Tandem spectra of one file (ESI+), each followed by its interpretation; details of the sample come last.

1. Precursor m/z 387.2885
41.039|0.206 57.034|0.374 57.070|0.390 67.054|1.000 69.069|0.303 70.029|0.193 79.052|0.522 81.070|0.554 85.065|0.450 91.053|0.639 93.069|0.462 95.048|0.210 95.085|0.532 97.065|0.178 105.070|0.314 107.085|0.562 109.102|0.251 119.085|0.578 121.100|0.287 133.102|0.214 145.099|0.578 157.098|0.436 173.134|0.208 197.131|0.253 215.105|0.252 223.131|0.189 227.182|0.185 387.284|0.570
Low-mass fragments fit 119.085 C9H11+, 107.085 C8H11+, 105.070 C8H9+, 97.065 C6H9O+, 95.085 C7H11+, 85.065 C5H9O+, 81.070 C6H9+, 70.029 C3H4NO+, 69.069 C5H9+, 67.054 C5H7+, 57.070 C4H9+, 57.034 C3H5O+, 41.039 C3H5+. Formula: undetermined. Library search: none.

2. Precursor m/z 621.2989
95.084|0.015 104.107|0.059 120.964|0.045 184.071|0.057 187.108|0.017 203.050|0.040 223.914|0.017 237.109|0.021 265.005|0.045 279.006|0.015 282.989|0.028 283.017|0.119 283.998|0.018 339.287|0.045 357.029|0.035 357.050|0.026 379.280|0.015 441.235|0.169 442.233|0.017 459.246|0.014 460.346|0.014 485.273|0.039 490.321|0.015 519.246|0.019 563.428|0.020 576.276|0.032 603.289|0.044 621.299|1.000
Losses from the precursor: H2O to 603.289, C6H12O6 to 441.235. Low-mass fragments fit 104.107 C5H14NO+. Commonly read as 104.107 (choline), though other structures fit. Formula: undetermined. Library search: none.

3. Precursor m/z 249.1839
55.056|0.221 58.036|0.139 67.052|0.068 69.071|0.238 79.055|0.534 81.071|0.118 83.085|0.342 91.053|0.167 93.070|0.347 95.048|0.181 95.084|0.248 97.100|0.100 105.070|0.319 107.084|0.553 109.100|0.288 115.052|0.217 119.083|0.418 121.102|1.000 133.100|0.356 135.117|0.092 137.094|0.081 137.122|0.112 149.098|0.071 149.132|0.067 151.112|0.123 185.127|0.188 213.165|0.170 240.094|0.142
Low-mass fragments fit 151.112 C10H15O+, 149.132 C11H17+, 135.117 C10H15+, 121.102 C9H13+, 105.070 C8H9+, 93.070 C7H9+, 83.085 C6H11+, 79.055 C6H7+. Formula: undetermined. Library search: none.

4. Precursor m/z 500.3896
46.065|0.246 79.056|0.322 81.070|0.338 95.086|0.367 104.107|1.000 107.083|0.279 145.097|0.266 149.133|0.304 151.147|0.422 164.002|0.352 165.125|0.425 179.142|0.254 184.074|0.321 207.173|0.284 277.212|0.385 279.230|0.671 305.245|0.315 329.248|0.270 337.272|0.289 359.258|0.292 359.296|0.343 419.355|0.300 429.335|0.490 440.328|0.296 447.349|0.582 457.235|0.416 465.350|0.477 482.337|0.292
Low-mass fragments fit 151.147 C11H19+, 149.133 C11H17+, 104.107 C5H14NO+, 95.086 C7H11+, 81.070 C6H9+, 46.065 C2H8N+. Commonly read as 104.107 (choline), though other structures fit. Formula: undetermined. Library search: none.

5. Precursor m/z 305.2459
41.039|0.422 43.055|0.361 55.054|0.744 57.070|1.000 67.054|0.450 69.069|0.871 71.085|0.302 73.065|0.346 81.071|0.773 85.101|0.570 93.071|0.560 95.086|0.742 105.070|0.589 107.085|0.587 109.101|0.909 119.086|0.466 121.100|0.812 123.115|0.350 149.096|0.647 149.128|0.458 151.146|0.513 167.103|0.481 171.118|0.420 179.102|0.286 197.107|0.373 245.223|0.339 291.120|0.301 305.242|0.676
Tentative formulas, best first: C20H33O2+ 0.57. Under C20H33O2+: main product ions: 149.096 C10H13O+, 119.086 C9H11+, 109.101 C8H13+, 107.085 C8H11+, 105.070 C8H9+, 95.086 C7H11+, 85.101 C6H13+, 73.065 C4H9O+, 71.085 C5H11+, 69.069 C5H9+, 67.054 C5H7+, 57.070 C4H9+, 55.054 C4H7+, 43.055 C3H7+, 41.039 C3H5+. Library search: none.

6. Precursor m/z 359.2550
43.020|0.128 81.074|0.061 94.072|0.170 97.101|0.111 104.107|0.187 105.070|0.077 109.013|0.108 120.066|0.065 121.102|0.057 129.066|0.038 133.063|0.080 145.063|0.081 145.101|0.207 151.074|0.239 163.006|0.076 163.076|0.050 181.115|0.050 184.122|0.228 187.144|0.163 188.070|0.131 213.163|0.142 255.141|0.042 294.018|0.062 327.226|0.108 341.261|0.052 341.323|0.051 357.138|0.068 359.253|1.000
Low-mass fragments fit 145.101 C11H13+, 129.066 C5H9N2O2+, 120.066 C4H10NO3+, 105.070 C8H9+, 104.107 C5H14NO+, 97.101 C7H13+. Commonly read as 104.107 (choline), though other structures fit. Formula: undetermined. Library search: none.

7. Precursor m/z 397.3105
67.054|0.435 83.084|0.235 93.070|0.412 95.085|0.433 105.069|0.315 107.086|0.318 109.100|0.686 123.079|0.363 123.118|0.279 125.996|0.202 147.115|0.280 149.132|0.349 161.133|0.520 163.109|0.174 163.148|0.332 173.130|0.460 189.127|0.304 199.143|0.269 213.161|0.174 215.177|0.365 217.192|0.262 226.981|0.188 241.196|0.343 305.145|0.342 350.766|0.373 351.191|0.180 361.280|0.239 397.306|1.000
Low-mass fragments fit 163.148 C12H19+, 149.132 C11H17+, 109.100 C8H13+, 105.069 C8H9+, 95.085 C7H11+, 93.070 C7H9+, 67.054 C5H7+. Formula: undetermined. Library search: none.

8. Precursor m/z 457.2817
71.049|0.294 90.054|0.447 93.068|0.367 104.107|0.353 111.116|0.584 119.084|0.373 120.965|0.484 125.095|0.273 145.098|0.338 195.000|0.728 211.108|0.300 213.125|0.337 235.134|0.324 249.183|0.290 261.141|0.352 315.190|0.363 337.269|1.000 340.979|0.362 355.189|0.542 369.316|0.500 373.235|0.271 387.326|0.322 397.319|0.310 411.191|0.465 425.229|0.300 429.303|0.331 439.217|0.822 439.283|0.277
Low-mass fragments fit 111.116 C8H15+, 104.107 C5H14NO+, 90.054 C3H8NO2+, 71.049 C4H7O+. Commonly read as 104.107 (choline), though other structures fit. Formula: undetermined. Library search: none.

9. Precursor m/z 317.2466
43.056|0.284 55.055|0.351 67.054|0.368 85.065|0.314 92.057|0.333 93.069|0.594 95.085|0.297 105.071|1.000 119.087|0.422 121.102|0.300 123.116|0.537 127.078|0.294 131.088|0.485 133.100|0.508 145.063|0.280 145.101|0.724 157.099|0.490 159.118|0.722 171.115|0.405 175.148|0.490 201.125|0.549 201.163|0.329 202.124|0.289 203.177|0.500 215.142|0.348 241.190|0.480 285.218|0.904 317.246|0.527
Ion formula C21H33O2+; adduct and structure open.

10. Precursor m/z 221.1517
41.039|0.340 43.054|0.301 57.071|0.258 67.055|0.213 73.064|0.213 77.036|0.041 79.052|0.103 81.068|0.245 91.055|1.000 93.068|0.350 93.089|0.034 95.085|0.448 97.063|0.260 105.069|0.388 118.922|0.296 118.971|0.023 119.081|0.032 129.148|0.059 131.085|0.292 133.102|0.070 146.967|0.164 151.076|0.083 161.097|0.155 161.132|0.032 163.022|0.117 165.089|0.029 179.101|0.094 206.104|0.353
Best ion formula, uncertain: C14H21O2+. This spectrum alone may not be enough to confirm it.

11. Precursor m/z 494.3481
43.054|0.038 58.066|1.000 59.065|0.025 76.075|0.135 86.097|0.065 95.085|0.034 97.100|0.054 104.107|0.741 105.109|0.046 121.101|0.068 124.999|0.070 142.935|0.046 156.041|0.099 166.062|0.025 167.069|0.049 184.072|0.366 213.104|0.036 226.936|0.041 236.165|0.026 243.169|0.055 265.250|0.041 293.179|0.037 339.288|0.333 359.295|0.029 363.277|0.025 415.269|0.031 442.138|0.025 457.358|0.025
Low-mass fragments fit 121.101 C9H13+, 104.107 C5H14NO+, 86.097 C5H12N+, 76.075 C3H10NO+, 58.066 C3H8N+. Commonly read as 104.107 (choline), though other structures fit. Formula: undetermined. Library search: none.

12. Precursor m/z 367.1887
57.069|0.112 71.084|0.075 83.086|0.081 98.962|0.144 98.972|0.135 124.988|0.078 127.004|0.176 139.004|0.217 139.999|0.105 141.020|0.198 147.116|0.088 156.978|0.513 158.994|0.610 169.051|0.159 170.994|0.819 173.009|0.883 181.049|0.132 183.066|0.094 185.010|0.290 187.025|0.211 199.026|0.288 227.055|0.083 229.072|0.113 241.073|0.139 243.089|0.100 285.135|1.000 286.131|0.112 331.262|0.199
Low-mass fragments fit 83.086 C6H11+, 57.069 C4H9+. Formula: undetermined. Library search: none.

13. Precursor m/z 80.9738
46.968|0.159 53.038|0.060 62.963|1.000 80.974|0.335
Tentatively Chloroformic acid, O=C(O)Cl (CHClO2, [M+H]+).
Ranked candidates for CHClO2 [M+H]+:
Chloroformic acid, O=C(O)Cl 52%
not listed 48%
Peak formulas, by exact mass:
62.963 = CClO+ (H2O lost)
80.974 = CH2ClO2+ (precursor)

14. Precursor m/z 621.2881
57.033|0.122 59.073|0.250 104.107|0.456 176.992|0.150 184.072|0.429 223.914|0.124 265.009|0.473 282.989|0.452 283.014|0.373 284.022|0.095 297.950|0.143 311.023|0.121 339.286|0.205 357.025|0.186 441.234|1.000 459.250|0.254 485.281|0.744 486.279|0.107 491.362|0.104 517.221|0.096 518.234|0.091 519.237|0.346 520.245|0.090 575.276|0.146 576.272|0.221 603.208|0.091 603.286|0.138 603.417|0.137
Low-mass fragments fit 104.107 C5H14NO+, 57.033 C3H5O+. Commonly read as 104.107 (choline), though other structures fit. Formula: undetermined. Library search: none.

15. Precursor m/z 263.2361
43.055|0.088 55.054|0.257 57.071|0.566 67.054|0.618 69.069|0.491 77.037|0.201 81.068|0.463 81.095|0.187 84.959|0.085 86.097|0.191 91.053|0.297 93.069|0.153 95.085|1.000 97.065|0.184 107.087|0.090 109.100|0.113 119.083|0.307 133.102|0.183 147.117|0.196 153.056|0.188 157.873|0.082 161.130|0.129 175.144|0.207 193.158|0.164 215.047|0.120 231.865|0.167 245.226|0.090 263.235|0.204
Low-mass fragments fit 147.117 C11H15+, 133.102 C10H13+, 97.065 C6H9O+, 95.085 C7H11+, 93.069 C7H9+, 67.054 C5H7+, 55.054 C4H7+. Formula: undetermined. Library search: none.

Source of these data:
Species: Homo sapiens
Instrument: 6545 Q-TOF LC/MS
Data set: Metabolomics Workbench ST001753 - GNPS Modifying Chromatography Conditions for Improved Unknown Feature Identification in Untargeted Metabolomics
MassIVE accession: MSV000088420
